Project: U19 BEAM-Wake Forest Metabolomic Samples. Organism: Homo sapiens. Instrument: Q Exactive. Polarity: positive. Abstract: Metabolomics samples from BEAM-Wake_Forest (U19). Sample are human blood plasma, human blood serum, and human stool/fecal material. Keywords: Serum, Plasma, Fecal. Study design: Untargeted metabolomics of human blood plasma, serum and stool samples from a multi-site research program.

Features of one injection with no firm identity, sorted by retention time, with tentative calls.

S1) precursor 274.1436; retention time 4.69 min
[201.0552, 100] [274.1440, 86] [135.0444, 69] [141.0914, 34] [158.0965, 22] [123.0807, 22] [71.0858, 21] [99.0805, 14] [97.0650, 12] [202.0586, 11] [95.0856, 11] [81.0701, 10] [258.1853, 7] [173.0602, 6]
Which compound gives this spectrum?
Likely Piperlonguminine, CC(C)CNC(=O)C=CC=Cc1ccc2c(c1)OCO2 (C16H19NO3, [M+H]+). (p = 0.78).
Structure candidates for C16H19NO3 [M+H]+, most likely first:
  Piperlonguminine, CC(C)CNC(=O)C=CC=Cc1ccc2c(c1)OCO2, p=0.78
  other, p=0.22
Fragment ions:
  274.1440: C16H20NO3+ precursor
  201.0552: C12H9O3+ from *C(=O)C=CC=Cc1ccc2c(c1)OCO2
  173.0602: C11H9O2+ from *C=CC=Cc1ccc2c(c1)OCO2
  158.0965: C11H12N+ (C5H8O3 lost)
  141.0914: C8H13O2+ (C8H7NO lost)
  135.0444: C8H7O2+ (C8H13NO lost)
  123.0807: C8H11O+ (C8H9NO2 lost)
  99.0805: C6H11O+ (C10H9NO2 lost)
  97.0650: C6H9O+ (C10H11NO2 lost)
  95.0856: C7H11+ (C9H9NO3 lost)
  81.0701: C6H9+ (C10H11NO3 lost)
  71.0858: C5H11+

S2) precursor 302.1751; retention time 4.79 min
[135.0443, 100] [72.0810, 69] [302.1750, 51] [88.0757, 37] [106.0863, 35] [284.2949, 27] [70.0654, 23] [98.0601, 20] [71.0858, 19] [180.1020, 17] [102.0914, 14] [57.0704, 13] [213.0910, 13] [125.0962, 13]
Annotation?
Tentative composition C18H24NO3+. The call may need more than this one scan. (p = 0.62).
Structure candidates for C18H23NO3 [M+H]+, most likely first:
  Piperamide-C7:1, O=C(CCCCC=Cc1ccc2c(c1)OCO2)N1CCCC1, p=0.33
  other, p=0.67
Fragment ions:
  302.1750: C18H24NO3+ precursor
  213.0910: C14H13O2+ (C4H11NO lost)
  180.1020: C10H14NO2+ (C8H10O lost)
  135.0443: C8H7O2+ (C10H17NO lost)
  125.0962: C8H13O+ (C10H11NO2 lost)
  106.0863: C4H12NO2+ (C14H12O lost)
  102.0914: C5H12NO+
  98.0601: C5H8NO+
  88.0757: C4H10NO+
  72.0810: C4H10N+
  71.0858: C5H11+
  70.0654: C4H8N+
  57.0704: C4H9+

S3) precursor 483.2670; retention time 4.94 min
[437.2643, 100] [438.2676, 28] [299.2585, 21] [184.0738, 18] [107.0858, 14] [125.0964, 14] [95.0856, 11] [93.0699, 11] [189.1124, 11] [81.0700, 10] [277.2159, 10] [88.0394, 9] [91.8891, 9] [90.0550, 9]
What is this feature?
Small ions: 125.0964 C8H13O+, 107.0858 C8H11+, 95.0856 C7H11+, 93.0699 C7H9+, 90.0550 C3H8NO2+, 88.0394 C3H6NO2+, 81.0700 C6H9+. Formula: undetermined. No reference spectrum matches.

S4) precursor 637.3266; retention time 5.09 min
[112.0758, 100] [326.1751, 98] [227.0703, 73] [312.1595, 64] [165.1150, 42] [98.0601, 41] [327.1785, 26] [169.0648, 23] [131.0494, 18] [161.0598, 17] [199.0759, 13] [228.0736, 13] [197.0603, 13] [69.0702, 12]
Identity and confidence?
Small ions: 112.0758 C6H10NO+, 98.0601 C5H8NO+, 69.0702 C5H9+. Tentative formulas, best first: C31H49N4O8S+, score 0.15. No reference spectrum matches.

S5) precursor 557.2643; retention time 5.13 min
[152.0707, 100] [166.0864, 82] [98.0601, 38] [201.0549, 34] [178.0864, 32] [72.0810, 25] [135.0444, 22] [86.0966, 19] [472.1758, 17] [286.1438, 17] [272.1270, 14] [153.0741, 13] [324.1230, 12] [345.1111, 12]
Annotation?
Small ions: 152.0707 C8H10NO2+, 98.0601 C5H8NO+, 86.0966 C5H12N+, 72.0810 C4H10N+. Possible markers: 86.0966 (leucine or isoleucine immonium). Tentative formulas, best first: C33H37N2O6+, score 0.39. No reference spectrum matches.

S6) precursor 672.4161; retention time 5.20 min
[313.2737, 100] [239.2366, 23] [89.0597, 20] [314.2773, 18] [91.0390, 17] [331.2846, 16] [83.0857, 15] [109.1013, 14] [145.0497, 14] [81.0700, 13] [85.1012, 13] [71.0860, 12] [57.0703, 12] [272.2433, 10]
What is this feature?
Tentative composition C31H62NO14+.
Fragment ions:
  331.2846: C19H39O4+
  313.2737: C19H37O3+
  239.2366: C16H31O+
  145.0497: C6H9O4+
  109.1013: C8H13+
  91.0390: C3H7O3+
  89.0597: C4H9O2+
  85.1012: C6H13+
  83.0857: C6H11+
  81.0700: C6H9+
  71.0860: C5H11+
  57.0703: C4H9+

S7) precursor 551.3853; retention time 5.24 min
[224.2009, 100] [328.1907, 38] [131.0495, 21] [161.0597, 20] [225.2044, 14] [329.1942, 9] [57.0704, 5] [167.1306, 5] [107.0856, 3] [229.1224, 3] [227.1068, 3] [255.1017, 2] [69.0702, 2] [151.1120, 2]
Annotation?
Tentative formulas, best first: C34H51N2O4+, score 0.18. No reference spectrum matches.

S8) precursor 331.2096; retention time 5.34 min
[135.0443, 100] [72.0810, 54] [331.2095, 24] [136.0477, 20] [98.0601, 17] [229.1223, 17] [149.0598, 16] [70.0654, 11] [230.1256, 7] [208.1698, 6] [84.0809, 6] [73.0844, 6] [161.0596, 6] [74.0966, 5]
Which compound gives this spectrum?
Small ions: 98.0601 C5H8NO+, 84.0809 C5H10N+, 72.0810 C4H10N+, 70.0654 C4H8N+. Formula: undetermined. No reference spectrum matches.

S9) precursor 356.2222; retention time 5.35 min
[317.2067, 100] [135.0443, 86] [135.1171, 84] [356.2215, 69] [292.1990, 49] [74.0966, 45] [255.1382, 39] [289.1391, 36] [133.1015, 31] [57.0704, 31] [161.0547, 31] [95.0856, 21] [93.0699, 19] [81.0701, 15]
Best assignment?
Tentative composition C22H30NO3+. This ion alone may not settle the call. (p = 0.66).
Fragment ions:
  356.2215: C22H30NO3+ precursor
  255.1382: C17H19O2+ (C5H11NO lost)
  135.1171: C10H15+
  135.0443: C8H7O2+
  133.1015: C10H13+
  95.0856: C7H11+
  93.0699: C7H9+
  81.0701: C6H9+
  74.0966: C4H12N+
  57.0704: C4H9+

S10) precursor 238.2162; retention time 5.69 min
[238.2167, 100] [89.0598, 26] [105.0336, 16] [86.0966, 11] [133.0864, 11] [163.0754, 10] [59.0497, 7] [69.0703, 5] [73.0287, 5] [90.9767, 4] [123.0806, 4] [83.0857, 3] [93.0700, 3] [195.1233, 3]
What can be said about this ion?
Small ions: 123.0806 C8H11O+, 93.0700 C7H9+, 86.0966 C5H12N+, 83.0857 C6H11+, 69.0703 C5H9+, 59.0497 C3H7O+. Possible markers: 86.0966 (leucine or isoleucine immonium). Formula: undetermined. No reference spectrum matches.

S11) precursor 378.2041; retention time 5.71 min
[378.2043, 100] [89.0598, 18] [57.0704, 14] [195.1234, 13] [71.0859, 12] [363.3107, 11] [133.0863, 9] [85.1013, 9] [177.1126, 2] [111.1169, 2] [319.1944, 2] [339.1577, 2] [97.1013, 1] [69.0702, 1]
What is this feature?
Tentatively CC(C)CNC(=O)C=CC=CC=CCCCCc1ccc2c(c1)OCO2 or a related isomer (C22H29NO3, [M+Na]+). Class: Benzodioxoles. This ion alone may not settle the call. (p = 0.51).
Fragment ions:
  378.2043: C22H29NNaO3+ precursor
  319.1944: C22H25NO+•
  111.1169: C8H15+
  97.1013: C7H13+
  85.1013: C6H13+
  71.0859: C5H11+
  69.0702: C5H9+
  57.0704: C4H9+

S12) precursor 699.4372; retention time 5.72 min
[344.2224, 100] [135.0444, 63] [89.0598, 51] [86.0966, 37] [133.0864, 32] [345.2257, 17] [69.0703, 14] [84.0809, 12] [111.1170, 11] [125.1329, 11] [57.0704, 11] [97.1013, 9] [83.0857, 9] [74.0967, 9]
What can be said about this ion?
Small ions: 133.0864 C6H13O3+, 125.1329 C9H17+, 111.1170 C8H15+, 97.1013 C7H13+, 89.0598 C4H9O2+, 86.0966 C5H12N+, 84.0809 C5H10N+, 83.0857 C6H11+, 74.0967 C4H12N+, 69.0703 C5H9+, 57.0704 C4H9+. Possible markers: 133.0864 (polyethylene glycol unit), 89.0598 (polyethylene glycol unit), 86.0966 (leucine or isoleucine immonium). Formula: undetermined. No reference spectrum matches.

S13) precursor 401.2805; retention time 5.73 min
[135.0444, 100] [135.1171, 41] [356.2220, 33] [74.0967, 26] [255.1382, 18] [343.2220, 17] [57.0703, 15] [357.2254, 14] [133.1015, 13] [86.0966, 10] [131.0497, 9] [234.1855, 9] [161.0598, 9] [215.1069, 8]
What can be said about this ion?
Ion C24H37N2O3+, likely [M+H]+ of C24H36N2O3; structure open. (p = 0.80).
Fragment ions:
  356.2220: C22H30NO3+ (C2H7N lost)
  255.1382: C17H19O2+ (C7H18N2O lost)
  234.1855: C15H24NO+ (C9H13NO2 lost)
  215.1069: C14H15O2+ (C10H22N2O lost)
  161.0598: C10H9O2+
  135.1171: C10H15+
  135.0444: C8H7O2+
  133.1015: C10H13+
  131.0497: C9H7O+
  86.0966: C5H12N+
  74.0967: C4H12N+
  57.0703: C4H9+

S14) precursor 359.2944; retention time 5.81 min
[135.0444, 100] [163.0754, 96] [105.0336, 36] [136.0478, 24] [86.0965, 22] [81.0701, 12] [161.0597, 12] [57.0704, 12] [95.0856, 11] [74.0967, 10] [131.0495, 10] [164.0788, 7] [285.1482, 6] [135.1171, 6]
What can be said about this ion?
Small ions: 135.1171 C10H15+, 95.0856 C7H11+, 86.0965 C5H12N+, 81.0701 C6H9+, 74.0967 C4H12N+, 57.0704 C4H9+. Possible markers: 86.0965 (leucine or isoleucine immonium). Formula: undetermined. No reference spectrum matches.

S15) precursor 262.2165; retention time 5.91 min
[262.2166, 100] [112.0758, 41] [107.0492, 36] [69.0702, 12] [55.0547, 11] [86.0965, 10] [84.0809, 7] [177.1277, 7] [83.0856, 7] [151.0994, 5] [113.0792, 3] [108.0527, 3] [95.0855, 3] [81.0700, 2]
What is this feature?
Tentatively the lipid FA 12:3 amide of piperidine (C17H27NO, [M+H]+). (p = 0.65).
Fragment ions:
  262.2166: C17H28NO+ precursor
  177.1277: C12H17O+ (C5H11N lost)
  151.0994: C9H13NO+•
  112.0758: C6H10NO+ (C11H18 lost)
  107.0492: C7H7O+ (C10H21N lost)
  95.0855: C7H11+ (C10H17NO lost)
  86.0965: C5H12N+ (C12H16O lost)
  84.0809: C5H10N+ (C12H18O lost)
  83.0856: C6H11+ (C11H17NO lost)
  81.0700: C6H9+ (C11H19NO lost)
  69.0702: C5H9+ (C12H19NO lost)
  55.0547: C4H7+

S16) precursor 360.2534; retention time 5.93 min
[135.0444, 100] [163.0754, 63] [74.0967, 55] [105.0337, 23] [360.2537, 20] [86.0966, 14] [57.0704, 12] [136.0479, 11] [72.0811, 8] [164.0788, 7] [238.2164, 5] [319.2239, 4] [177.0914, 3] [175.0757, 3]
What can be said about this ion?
Tentatively CC(C)CNC(=O)CCCCCCCCC=Cc1ccc2c(c1)OCO2 or a related isomer (C22H33NO3, [M+H]+). Class: Benzodioxoles. (p = 0.51).
Structure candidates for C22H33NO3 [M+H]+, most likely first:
  CC(C)CNC(=O)CCCCCCCCC=Cc1ccc2c(c1)OCO2, p=0.35
  other, p=0.65
Fragment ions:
  360.2537: C22H34NO3+ precursor
  238.2164: C15H28NO+ (C7H6O2 lost)
  163.0754: C10H11O2+ (C12H23NO lost)
  135.0444: C8H7O2+
  105.0337: C7H5O+
  86.0966: C5H12N+
  74.0967: C4H12N+
  72.0811: C4H10N+
  57.0704: C4H9+

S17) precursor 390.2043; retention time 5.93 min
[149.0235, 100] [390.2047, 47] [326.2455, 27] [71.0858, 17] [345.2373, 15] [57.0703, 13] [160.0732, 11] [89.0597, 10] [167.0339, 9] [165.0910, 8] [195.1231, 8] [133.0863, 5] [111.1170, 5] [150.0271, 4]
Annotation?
Ion C23H29NNaO3+, likely [M+Na]+ of C23H29NO3; structure open. This ion alone may not settle the call. (p = 0.76).
Fragment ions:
  390.2047: C23H29NNaO3+ precursor
  165.0910: C10H13O2+
  160.0732: C8H11NNaO+
  149.0235: C8H5O3+
  111.1170: C8H15+
  71.0858: C5H11+
  57.0703: C4H9+

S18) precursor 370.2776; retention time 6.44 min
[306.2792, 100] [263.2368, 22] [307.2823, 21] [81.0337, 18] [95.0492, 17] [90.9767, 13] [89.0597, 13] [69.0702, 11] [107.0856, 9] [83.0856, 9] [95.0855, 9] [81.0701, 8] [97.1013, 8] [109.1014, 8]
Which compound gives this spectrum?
Ion C21H40NO2S+, likely [M+H]+ of C21H39NO2S; structure open. (p = 0.74).
Fragment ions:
  306.2792: C20H36NO+ (CH4OS lost)
  263.2368: C18H31O+ (C3H9NOS lost)
  109.1014: C8H13+
  107.0856: C8H11+
  97.1013: C7H13+
  95.0855: C7H11+
  95.0492: C6H7O+
  83.0856: C6H11+
  81.0701: C6H9+
  81.0337: C5H5O+
  69.0702: C5H9+

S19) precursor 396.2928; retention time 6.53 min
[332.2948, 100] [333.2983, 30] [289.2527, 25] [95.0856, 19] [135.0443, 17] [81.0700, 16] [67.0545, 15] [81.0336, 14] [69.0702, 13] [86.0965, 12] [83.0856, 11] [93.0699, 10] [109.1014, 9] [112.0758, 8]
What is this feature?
Small ions: 112.0758 C6H10NO+, 109.1014 C8H13+, 95.0856 C7H11+, 93.0699 C7H9+, 86.0965 C5H12N+, 83.0856 C6H11+, 81.0700 C6H9+, 81.0336 C5H5O+, 69.0702 C5H9+, 67.0545 C5H7+. Formula: undetermined. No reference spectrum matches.

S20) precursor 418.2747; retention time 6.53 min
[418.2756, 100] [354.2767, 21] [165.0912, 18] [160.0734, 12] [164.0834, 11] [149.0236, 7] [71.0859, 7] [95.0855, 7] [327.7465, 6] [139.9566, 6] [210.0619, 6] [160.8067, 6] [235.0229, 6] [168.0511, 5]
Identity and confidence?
Small ions: 165.0912 C10H13O2+, 95.0855 C7H11+, 71.0859 C5H11+. Formula: undetermined. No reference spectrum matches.

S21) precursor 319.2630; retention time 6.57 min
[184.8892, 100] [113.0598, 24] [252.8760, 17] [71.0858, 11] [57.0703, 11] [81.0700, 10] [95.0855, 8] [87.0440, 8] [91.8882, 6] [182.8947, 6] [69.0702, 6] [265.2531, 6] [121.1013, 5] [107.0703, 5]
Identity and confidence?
Ion C21H35O2+, likely [M+H]+ of C21H34O2; structure open. Much of the strong signal is not assigned to this ion.

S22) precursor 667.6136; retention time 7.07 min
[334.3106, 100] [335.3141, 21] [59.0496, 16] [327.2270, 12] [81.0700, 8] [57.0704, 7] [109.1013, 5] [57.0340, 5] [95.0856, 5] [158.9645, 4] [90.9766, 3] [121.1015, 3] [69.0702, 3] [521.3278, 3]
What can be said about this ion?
Tentative composition C44H79N2O2+. This ion alone may not settle the call. (p = 0.64).
Fragment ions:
  334.3106: C22H40NO+
  109.1013: C8H13+
  95.0856: C7H11+
  81.0700: C6H9+
  59.0496: C3H7O+
  57.0704: C4H9+
  57.0340: C3H5O+

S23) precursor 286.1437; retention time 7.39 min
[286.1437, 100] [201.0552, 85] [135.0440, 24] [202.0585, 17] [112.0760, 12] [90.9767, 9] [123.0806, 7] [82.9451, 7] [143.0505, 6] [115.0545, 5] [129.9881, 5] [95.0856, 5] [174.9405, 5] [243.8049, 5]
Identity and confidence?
Likely Piperine, O=C(C=CC=Cc1ccc2c(c1)OCO2)N1CCCCC1 (C17H19NO3, [M+H]+). This scan alone may not settle the call. (p = 0.87).
Structure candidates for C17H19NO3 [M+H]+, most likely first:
  Piperine, O=C(C=CC=Cc1ccc2c(c1)OCO2)N1CCCCC1, p=0.87
  other, p=0.13
Fragment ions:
  286.1437: C17H20NO3+ precursor
  201.0552: C12H9O3+ from *C(=O)C=CC=Cc1ccc2c(c1)OCO2
  135.0440: C8H7O2+ (C9H13NO lost)
  123.0806: C8H11O+ (C9H9NO2 lost)
  115.0545: C9H7+ (C8H13NO3 lost)
  112.0760: C6H10NO+ from *C(=O)N1CCCCC1
  95.0856: C7H11+ (C10H9NO3 lost)

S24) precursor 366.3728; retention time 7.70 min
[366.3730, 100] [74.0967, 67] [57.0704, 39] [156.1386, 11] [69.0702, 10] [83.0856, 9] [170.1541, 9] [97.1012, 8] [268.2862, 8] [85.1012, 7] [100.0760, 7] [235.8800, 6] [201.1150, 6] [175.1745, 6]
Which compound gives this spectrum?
Ion C24H48NO+, likely [M+H]+ of C24H47NO; structure open. (p = 0.92).
Structure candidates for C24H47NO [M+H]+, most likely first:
  CCCCCCCCC=CCCCCCCCCCC(=O)NCCCC (in silico), p=0.12
  other, p=0.88
Fragment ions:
  366.3730: C24H48NO+ precursor
  170.1541: C10H20NO+ (C14H28 lost)
  156.1386: C9H18NO+
  100.0760: C5H10NO+
  97.1012: C7H13+
  85.1012: C6H13+
  83.0856: C6H11+
  74.0967: C4H12N+
  69.0702: C5H9+
  57.0704: C4H9+

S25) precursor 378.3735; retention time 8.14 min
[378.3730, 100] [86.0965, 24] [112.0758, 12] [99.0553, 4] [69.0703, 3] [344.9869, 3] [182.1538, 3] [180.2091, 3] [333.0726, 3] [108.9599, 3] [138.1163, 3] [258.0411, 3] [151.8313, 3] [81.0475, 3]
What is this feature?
Tentative formulas, best first: C25H48NO+, score 0.71. Top candidate: [M+H]+ of C25H47NO. Assuming C25H48NO+: fragments: 182.1538 C11H20NO+, 112.0758 C6H10NO+, 86.0965 C5H12N+, 69.0703 C5H9+. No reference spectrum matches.

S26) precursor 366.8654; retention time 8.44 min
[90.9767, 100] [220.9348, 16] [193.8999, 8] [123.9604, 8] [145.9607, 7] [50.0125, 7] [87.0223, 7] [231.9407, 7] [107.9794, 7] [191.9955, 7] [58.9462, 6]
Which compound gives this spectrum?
Reads as inorganic or metal-containing ion. (p = 0.65)
